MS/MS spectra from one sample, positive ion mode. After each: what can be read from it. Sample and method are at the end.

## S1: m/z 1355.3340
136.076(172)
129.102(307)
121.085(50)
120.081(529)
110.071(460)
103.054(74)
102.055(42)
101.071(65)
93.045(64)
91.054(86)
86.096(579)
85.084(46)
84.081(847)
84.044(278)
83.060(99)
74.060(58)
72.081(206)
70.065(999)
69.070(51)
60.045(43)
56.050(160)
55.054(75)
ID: By mass alone: 110.071 C5H8N3+, 103.054 C8H7+, 101.071 C4H9N2O+, 93.045 C5H5N2+, 91.054 C7H7+, 86.096 C5H12N+, 84.081 C5H10N+, 84.044 C4H6NO+, 83.060 C4H7N2+, 74.060 C3H8NO+, 72.081 C4H10N+, 70.065 C4H8N+, 69.070 C5H9+, 56.050 C3H6N+, 55.054 C4H7+. It comes off at 5.1 min.

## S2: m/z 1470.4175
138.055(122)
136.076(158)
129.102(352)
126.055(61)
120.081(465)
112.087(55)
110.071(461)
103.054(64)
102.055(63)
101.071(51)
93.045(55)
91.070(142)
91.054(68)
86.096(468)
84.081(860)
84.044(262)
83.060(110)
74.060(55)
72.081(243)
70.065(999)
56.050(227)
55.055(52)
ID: By mass alone: 138.055 C7H8NO2+, 126.055 C6H8NO2+, 112.087 C5H10N3+, 110.071 C5H8N3+, 103.054 C8H7+, 102.055 C4H8NO2+, 101.071 C4H9N2O+, 93.045 C5H5N2+, 91.054 C7H7+, 86.096 C5H12N+, 84.081 C5H10N+, 84.044 C4H6NO+, 83.060 C4H7N2+, 74.060 C3H8NO+, 72.081 C4H10N+, 70.065 C4H8N+, 56.050 C3H6N+, 55.055 C4H7+. It comes off at 5.3 min.

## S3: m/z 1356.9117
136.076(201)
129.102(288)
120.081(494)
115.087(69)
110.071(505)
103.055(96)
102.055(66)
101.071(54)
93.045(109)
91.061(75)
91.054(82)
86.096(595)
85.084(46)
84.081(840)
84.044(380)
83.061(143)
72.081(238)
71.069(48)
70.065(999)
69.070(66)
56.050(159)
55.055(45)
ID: By mass alone: 115.087 C5H11N2O+, 110.071 C5H8N3+, 103.055 C8H7+, 102.055 C4H8NO2+, 101.071 C4H9N2O+, 93.045 C5H5N2+, 91.054 C7H7+, 86.096 C5H12N+, 84.081 C5H10N+, 84.044 C4H6NO+, 83.061 C4H7N2+, 72.081 C4H10N+, 70.065 C4H8N+, 69.070 C5H9+, 56.050 C3H6N+. It comes off at 5.1 min.

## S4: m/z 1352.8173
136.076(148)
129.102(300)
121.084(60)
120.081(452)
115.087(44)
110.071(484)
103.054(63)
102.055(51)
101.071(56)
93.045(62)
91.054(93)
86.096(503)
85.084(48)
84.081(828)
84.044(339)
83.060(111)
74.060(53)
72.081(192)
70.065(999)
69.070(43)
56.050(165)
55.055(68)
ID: By mass alone: 110.071 C5H8N3+, 103.054 C8H7+, 102.055 C4H8NO2+, 101.071 C4H9N2O+, 93.045 C5H5N2+, 91.054 C7H7+, 86.096 C5H12N+, 84.081 C5H10N+, 84.044 C4H6NO+, 83.060 C4H7N2+, 74.060 C3H8NO+, 72.081 C4H10N+, 70.065 C4H8N+, 56.050 C3H6N+, 55.055 C4H7+. It comes off at 5.2 min.

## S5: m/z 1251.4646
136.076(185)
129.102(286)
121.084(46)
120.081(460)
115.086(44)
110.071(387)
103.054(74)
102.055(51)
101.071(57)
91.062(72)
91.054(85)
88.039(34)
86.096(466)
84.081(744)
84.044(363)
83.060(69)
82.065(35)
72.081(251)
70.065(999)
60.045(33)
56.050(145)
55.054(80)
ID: By mass alone: 110.071 C5H8N3+, 103.054 C8H7+, 102.055 C4H8NO2+, 101.071 C4H9N2O+, 91.054 C7H7+, 86.096 C5H12N+, 84.081 C5H10N+, 84.044 C4H6NO+, 83.060 C4H7N2+, 72.081 C4H10N+, 70.065 C4H8N+, 56.050 C3H6N+, 55.054 C4H7+. It comes off at 5.2 min.

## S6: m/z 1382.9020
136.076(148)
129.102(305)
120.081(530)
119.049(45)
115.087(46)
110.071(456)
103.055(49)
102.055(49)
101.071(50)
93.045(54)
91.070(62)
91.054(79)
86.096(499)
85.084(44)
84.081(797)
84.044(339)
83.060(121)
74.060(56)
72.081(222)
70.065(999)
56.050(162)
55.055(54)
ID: By mass alone: 110.071 C5H8N3+, 101.071 C4H9N2O+, 93.045 C5H5N2+, 91.054 C7H7+, 86.096 C5H12N+, 84.081 C5H10N+, 84.044 C4H6NO+, 83.060 C4H7N2+, 74.060 C3H8NO+, 72.081 C4H10N+, 70.065 C4H8N+, 56.050 C3H6N+, 55.055 C4H7+. It comes off at 5.3 min.

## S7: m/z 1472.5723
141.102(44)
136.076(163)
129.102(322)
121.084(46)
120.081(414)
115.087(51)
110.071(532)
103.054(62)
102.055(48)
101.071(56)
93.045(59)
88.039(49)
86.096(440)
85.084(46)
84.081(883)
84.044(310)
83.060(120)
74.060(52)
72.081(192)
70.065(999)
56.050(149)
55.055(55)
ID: By mass alone: 115.087 C5H11N2O+, 110.071 C5H8N3+, 103.054 C8H7+, 101.071 C4H9N2O+, 93.045 C5H5N2+, 86.096 C5H12N+, 84.081 C5H10N+, 84.044 C4H6NO+, 83.060 C4H7N2+, 74.060 C3H8NO+, 72.081 C4H10N+, 70.065 C4H8N+, 56.050 C3H6N+, 55.055 C4H7+. It comes off at 5.3 min.

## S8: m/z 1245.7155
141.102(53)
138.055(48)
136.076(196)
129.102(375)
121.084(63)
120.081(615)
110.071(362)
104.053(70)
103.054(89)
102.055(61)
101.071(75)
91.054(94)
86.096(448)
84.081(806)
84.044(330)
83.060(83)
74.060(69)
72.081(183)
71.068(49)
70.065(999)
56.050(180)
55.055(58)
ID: By mass alone: 141.102 C7H13N2O+, 110.071 C5H8N3+, 103.054 C8H7+, 102.055 C4H8NO2+, 101.071 C4H9N2O+, 91.054 C7H7+, 86.096 C5H12N+, 84.081 C5H10N+, 84.044 C4H6NO+, 83.060 C4H7N2+, 74.060 C3H8NO+, 72.081 C4H10N+, 70.065 C4H8N+, 56.050 C3H6N+, 55.055 C4H7+. It comes off at 5.3 min.

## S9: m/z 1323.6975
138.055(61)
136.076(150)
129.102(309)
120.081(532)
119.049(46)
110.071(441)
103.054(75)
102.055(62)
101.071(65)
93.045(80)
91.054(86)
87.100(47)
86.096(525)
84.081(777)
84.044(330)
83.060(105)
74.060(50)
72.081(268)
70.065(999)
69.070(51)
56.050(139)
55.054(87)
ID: By mass alone: 138.055 C7H8NO2+, 110.071 C5H8N3+, 103.054 C8H7+, 102.055 C4H8NO2+, 101.071 C4H9N2O+, 93.045 C5H5N2+, 91.054 C7H7+, 86.096 C5H12N+, 84.081 C5H10N+, 84.044 C4H6NO+, 83.060 C4H7N2+, 72.081 C4H10N+, 70.065 C4H8N+, 69.070 C5H9+, 56.050 C3H6N+, 55.054 C4H7+. It comes off at 5.3 min.

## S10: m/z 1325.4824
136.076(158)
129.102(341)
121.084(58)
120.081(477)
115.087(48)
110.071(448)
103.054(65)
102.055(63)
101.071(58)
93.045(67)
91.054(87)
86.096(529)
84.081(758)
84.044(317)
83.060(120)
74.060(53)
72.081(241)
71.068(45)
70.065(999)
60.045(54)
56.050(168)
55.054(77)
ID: By mass alone: 110.071 C5H8N3+, 103.054 C8H7+, 102.055 C4H8NO2+, 101.071 C4H9N2O+, 93.045 C5H5N2+, 91.054 C7H7+, 86.096 C5H12N+, 84.081 C5H10N+, 84.044 C4H6NO+, 83.060 C4H7N2+, 74.060 C3H8NO+, 72.081 C4H10N+, 70.065 C4H8N+, 60.045 C2H6NO+, 56.050 C3H6N+, 55.054 C4H7+. It comes off at 5.1 min.

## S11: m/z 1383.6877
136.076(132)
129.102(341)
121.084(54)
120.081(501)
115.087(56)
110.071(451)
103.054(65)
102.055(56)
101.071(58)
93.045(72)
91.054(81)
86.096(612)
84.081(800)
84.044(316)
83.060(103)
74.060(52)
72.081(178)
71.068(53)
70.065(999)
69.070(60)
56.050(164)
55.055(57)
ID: By mass alone: 115.087 C5H11N2O+, 110.071 C5H8N3+, 103.054 C8H7+, 102.055 C4H8NO2+, 101.071 C4H9N2O+, 93.045 C5H5N2+, 91.054 C7H7+, 86.096 C5H12N+, 84.081 C5H10N+, 84.044 C4H6NO+, 83.060 C4H7N2+, 74.060 C3H8NO+, 72.081 C4H10N+, 70.065 C4H8N+, 69.070 C5H9+, 56.050 C3H6N+, 55.055 C4H7+. It comes off at 5.2 min.

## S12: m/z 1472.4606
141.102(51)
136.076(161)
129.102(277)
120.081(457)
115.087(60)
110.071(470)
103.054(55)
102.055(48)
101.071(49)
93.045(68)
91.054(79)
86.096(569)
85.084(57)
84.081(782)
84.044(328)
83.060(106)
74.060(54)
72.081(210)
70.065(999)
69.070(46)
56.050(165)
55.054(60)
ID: By mass alone: 141.102 C7H13N2O+, 115.087 C5H11N2O+, 110.071 C5H8N3+, 103.054 C8H7+, 93.045 C5H5N2+, 91.054 C7H7+, 86.096 C5H12N+, 84.081 C5H10N+, 84.044 C4H6NO+, 83.060 C4H7N2+, 74.060 C3H8NO+, 72.081 C4H10N+, 70.065 C4H8N+, 56.050 C3H6N+, 55.054 C4H7+. It comes off at 5.2 min.

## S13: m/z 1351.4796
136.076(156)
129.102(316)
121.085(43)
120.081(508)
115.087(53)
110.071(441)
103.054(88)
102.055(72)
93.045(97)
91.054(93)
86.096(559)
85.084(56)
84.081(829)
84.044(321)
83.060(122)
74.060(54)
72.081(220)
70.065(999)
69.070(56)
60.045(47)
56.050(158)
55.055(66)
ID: By mass alone: 115.087 C5H11N2O+, 110.071 C5H8N3+, 103.054 C8H7+, 102.055 C4H8NO2+, 93.045 C5H5N2+, 91.054 C7H7+, 86.096 C5H12N+, 84.081 C5H10N+, 84.044 C4H6NO+, 83.060 C4H7N2+, 74.060 C3H8NO+, 72.081 C4H10N+, 70.065 C4H8N+, 69.070 C5H9+, 56.050 C3H6N+, 55.055 C4H7+. It comes off at 5.2 min.

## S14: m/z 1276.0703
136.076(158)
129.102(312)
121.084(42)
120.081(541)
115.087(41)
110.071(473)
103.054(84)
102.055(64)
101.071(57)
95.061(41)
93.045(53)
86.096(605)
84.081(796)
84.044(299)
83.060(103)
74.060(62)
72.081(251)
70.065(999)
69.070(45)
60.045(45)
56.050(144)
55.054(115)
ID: By mass alone: 110.071 C5H8N3+, 103.054 C8H7+, 102.055 C4H8NO2+, 101.071 C4H9N2O+, 93.045 C5H5N2+, 86.096 C5H12N+, 84.081 C5H10N+, 84.044 C4H6NO+, 83.060 C4H7N2+, 74.060 C3H8NO+, 72.081 C4H10N+, 70.065 C4H8N+, 56.050 C3H6N+, 55.054 C4H7+. It comes off at 5.1 min.

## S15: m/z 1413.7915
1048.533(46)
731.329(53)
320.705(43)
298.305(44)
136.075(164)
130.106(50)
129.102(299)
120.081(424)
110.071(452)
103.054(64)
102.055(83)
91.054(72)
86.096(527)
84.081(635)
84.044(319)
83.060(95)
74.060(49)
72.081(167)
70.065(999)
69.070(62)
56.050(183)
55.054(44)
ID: By mass alone: 110.071 C5H8N3+, 103.054 C8H7+, 102.055 C4H8NO2+, 91.054 C7H7+, 86.096 C5H12N+, 84.081 C5H10N+, 84.044 C4H6NO+, 83.060 C4H7N2+, 72.081 C4H10N+, 70.065 C4H8N+, 69.070 C5H9+, 56.050 C3H6N+. It comes off at 5.2 min.

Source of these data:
Organism: Mus musculus
Mass spectrometer: Q Exactive
Sample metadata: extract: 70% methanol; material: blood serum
Title: BAAT knockout mouse metabolome
